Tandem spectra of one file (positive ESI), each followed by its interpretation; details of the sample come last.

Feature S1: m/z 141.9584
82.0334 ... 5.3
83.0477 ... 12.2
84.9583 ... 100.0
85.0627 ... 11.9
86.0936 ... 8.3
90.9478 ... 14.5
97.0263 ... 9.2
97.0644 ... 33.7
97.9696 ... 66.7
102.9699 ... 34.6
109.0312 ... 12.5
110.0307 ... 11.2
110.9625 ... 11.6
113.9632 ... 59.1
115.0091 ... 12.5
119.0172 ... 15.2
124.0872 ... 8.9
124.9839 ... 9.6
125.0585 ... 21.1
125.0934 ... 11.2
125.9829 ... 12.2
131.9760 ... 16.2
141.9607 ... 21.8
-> Likely inorganic or metal-containing ion. Confidence 0.80. Elutes at 1.3 min.

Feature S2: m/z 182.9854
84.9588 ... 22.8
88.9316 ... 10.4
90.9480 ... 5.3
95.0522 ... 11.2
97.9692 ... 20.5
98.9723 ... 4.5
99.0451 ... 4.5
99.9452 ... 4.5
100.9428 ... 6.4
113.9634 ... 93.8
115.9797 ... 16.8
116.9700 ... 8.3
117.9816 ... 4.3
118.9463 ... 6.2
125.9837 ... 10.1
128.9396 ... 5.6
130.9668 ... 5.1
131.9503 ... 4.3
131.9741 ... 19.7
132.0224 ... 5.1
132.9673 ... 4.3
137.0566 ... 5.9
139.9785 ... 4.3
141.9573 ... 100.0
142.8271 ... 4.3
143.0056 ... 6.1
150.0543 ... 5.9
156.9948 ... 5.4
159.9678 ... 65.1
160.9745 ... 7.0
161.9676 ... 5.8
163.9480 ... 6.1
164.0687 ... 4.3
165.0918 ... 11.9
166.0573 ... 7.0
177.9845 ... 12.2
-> Likely inorganic or metal-containing ion. Confidence 0.80. Elutes at 1.5 min.

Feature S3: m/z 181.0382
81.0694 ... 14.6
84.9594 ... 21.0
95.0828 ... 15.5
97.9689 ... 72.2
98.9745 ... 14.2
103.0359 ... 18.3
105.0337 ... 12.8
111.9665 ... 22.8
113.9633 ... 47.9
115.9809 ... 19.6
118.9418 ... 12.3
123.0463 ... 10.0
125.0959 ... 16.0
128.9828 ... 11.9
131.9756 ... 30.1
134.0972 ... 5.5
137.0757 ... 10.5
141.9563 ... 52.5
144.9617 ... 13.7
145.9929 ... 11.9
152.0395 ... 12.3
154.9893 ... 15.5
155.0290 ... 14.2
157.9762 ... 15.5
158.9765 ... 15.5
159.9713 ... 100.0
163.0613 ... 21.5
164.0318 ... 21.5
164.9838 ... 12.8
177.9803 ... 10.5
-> Likely inorganic or metal-containing ion. Confidence 0.65. Elutes at 1.5 min.

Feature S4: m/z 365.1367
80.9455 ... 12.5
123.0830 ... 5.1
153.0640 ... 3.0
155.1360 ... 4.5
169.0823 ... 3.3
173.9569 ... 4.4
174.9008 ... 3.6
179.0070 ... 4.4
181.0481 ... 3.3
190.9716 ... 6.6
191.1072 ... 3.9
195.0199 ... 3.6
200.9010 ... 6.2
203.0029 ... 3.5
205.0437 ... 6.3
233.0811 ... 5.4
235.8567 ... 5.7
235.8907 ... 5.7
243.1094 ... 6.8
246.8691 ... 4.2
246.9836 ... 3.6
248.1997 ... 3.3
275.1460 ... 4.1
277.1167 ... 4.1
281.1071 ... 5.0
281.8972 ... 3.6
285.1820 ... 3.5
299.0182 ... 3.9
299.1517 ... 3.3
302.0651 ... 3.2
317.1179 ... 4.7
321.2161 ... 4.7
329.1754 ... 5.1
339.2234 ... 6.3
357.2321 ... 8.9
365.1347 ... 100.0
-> Tentative composition C20H22NaO5+. This ion alone may not settle the call. Elutes at 1.5 min.

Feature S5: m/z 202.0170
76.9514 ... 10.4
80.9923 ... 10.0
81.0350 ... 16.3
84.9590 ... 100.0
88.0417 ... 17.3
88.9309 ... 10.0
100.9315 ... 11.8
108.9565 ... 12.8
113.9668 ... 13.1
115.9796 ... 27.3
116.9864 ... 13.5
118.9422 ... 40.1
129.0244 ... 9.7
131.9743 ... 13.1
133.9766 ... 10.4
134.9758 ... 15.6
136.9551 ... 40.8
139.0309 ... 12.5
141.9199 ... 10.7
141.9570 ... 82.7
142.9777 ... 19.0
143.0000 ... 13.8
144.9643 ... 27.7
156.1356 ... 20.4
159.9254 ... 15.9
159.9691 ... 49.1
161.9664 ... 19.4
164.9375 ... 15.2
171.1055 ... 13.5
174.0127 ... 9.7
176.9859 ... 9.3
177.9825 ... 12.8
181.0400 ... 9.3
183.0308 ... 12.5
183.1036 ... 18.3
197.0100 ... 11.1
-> Likely inorganic or metal-containing ion. Confidence 0.65. Elutes at 1.6 min.

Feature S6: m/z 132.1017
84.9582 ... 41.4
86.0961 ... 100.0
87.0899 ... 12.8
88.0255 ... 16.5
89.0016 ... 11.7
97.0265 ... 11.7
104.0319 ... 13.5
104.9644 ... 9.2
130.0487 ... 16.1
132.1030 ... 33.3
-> Ion C6H14NO2+, likely [M+H]+ of C6H13NO2; structure open. Elutes at 1.6 min.

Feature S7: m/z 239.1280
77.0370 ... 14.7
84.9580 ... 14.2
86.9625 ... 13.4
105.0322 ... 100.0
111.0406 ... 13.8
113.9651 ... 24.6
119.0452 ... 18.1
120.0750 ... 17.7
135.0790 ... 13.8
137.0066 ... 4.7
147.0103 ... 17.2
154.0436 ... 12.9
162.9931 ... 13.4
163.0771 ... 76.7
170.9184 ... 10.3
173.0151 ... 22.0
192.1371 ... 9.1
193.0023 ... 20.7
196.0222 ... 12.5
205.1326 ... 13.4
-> Tentative composition C13H19O4+. A better scan would help confirm this. Much of the strong signal is not assigned to this ion. Elutes at 1.6 min.

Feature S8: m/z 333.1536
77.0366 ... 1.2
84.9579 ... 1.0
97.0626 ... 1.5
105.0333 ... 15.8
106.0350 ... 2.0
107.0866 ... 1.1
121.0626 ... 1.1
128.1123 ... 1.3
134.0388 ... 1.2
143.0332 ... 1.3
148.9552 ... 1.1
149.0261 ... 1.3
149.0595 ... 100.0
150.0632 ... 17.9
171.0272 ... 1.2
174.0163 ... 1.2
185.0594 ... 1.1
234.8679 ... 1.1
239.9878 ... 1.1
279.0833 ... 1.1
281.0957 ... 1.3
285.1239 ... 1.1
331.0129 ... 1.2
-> Candidate ion formulas, none certain: C15H25O8+, score 0.31. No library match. Elutes at 1.7 min.

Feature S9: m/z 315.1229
77.0378 ... 1.1
96.0675 ... 1.2
105.0332 ... 24.3 "C7H5O+ benzoyl"
112.9871 ... 1.2
149.0596 ... 100.0 "C9H9O2+ (piece *CCOC(=O)c1ccccc1)"
150.0630 ... 13.4
150.9911 ... 1.6
160.9950 ... 1.1
180.9774 ... 1.2
215.0182 ... 1.1
271.0889 ... 1.2
285.0640 ... 1.4
289.0907 ... 1.1
296.1216 ... 1.6
-> Likely Diethylene glycol dibenzoate, O=C(OCCOCCOC(=O)c1ccccc1)c1ccccc1 (C18H18O5, [M+H]+). Confidence 0.84. Elutes at 1.7 min.
Chance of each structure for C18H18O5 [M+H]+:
  84% Diethylene glycol dibenzoate, O=C(OCCOCCOC(=O)c1ccccc1)c1ccccc1
  16% none of these

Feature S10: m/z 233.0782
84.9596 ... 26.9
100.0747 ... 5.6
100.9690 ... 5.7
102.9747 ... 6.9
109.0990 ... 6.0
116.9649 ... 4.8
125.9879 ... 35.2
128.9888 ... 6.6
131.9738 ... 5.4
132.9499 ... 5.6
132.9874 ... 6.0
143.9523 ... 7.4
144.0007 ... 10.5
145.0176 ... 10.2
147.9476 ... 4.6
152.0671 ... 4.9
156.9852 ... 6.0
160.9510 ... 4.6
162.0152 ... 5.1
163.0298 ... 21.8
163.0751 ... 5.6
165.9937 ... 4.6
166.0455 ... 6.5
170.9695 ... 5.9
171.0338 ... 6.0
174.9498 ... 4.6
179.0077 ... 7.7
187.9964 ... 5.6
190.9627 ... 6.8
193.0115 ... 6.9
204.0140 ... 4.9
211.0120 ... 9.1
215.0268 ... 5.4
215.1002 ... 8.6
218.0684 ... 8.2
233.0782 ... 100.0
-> The ion is C11H14NaO4+. This ion alone may not settle the call. Much of the strong signal is not assigned to this ion. Elutes at 1.8 min.

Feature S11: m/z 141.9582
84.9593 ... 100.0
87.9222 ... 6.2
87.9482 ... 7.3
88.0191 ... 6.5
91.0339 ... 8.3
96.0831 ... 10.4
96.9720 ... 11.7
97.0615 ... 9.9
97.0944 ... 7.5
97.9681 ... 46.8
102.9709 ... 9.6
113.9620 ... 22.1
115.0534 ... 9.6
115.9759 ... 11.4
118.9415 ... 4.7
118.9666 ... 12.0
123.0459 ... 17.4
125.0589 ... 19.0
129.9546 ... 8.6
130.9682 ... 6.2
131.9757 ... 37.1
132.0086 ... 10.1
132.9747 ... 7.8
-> Likely inorganic or metal-containing ion. Confidence 0.80. Elutes at 1.8 min.

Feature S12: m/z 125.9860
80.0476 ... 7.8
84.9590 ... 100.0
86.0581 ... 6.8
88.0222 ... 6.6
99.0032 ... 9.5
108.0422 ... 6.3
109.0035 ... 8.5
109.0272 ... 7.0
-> Likely inorganic or metal-containing ion. A better scan would help confirm this. Confidence 0.78. Elutes at 1.9 min.

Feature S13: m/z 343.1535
105.0329 ... 72.5 "C7H5O+"
106.0388 ... 10.2
123.0441 ... 4.8 "C7H7O2+"
132.1069 ... 7.6
144.9257 ... 3.8
149.0952 ... 4.0 "C10H13O+"
160.9758 ... 3.5
163.0758 ... 100.0 "C10H11O2+"
164.0784 ... 3.3
173.0131 ... 4.2
186.8543 ... 4.8
193.0556 ... 4.4
211.0325 ... 4.1
211.1404 ... 3.5
212.0034 ... 5.1
217.0269 ... 3.3
221.0299 ... 3.5
224.9716 ... 5.4
233.0343 ... 4.0
244.9115 ... 3.2
246.8498 ... 3.2
250.0589 ... 4.4
253.1562 ... 3.1
265.0170 ... 3.5
266.9796 ... 5.1
270.0714 ... 4.0
283.0217 ... 3.8
283.2671 ... 4.7
288.0731 ... 4.6
293.1660 ... 5.9
296.9494 ... 4.0
301.1262 ... 4.9
318.0859 ... 4.2
326.0197 ... 4.0
326.1602 ... 3.2
332.2168 ... 4.2
-> [M+H]+ of C20H22O5; probably Di(propylene glycol) dibenzoate, CC(COCC(C)OC(=O)c1ccccc1)OC(=O)c1ccccc1 or a near isomer. Confidence 0.75. Elutes at 1.9 min.
Chance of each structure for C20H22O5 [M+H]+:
  43% Di(propylene glycol) dibenzoate, CC(COCC(C)OC(=O)c1ccccc1)OC(=O)c1ccccc1
  10% 2-(2-benzoyloxypropoxy)propyl benzoate, CC(COC(=O)c1ccccc1)OCC(C)OC(=O)c1ccccc1
  9% 3-(3-benzoyloxypropoxy)propyl benzoate, O=C(OCCCOCCCOC(=O)c1ccccc1)c1ccccc1
  3% 3-(2-benzoyloxypropoxy)propyl benzoate, CC(COCCCOC(=O)c1ccccc1)OC(=O)c1ccccc1
  35% none of these

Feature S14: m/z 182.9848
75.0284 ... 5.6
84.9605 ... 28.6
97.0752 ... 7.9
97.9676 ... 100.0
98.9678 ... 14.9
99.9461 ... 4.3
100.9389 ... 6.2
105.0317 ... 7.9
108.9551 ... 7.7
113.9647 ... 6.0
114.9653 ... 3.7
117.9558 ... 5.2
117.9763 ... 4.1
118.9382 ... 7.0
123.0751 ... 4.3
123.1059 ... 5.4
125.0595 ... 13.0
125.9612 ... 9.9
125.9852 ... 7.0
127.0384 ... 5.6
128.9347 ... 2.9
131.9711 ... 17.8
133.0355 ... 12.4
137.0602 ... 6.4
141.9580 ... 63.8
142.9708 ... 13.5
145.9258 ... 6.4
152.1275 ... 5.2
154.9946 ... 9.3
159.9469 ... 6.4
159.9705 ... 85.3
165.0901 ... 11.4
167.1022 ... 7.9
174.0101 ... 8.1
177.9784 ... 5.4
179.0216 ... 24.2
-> Likely inorganic or metal-containing ion. Confidence 0.65. Elutes at 2.0 min.

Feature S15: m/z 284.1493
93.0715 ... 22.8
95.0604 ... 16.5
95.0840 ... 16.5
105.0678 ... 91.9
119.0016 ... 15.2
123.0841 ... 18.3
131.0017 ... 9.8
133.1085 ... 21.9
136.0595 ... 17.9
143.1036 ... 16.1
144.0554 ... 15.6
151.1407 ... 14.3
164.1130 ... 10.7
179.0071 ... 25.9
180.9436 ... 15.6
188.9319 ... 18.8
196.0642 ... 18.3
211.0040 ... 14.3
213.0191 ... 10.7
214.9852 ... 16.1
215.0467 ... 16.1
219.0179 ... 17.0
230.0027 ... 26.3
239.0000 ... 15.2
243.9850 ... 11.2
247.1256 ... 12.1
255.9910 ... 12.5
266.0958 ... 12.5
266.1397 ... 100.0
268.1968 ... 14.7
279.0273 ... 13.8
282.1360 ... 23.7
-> The ion is C14H22NO5+. A better scan would help confirm this. Much of the strong signal is not assigned to this ion. Elutes at 2.1 min.

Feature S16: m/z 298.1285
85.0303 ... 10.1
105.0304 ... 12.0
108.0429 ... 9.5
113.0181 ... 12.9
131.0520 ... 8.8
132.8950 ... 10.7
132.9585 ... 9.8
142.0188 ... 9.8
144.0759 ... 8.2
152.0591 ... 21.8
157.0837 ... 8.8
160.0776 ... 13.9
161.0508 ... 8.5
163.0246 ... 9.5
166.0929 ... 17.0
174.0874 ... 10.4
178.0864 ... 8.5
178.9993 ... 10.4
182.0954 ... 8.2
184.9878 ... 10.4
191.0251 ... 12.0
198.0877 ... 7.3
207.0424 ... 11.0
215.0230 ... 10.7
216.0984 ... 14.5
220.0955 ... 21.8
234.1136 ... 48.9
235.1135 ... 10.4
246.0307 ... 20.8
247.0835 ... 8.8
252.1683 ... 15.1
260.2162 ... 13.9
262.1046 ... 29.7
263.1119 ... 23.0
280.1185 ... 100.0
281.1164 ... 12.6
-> Tentative composition C14H20NO6+. Much of the strong signal is not assigned to this ion. Elutes at 2.1 min.

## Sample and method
Source: Homo sapiens
Instrument: maXis
Treatment: antibiotic use within <1 month
Clinical group: born by C-section
Extract: 90% EtOH
Material: stool
Data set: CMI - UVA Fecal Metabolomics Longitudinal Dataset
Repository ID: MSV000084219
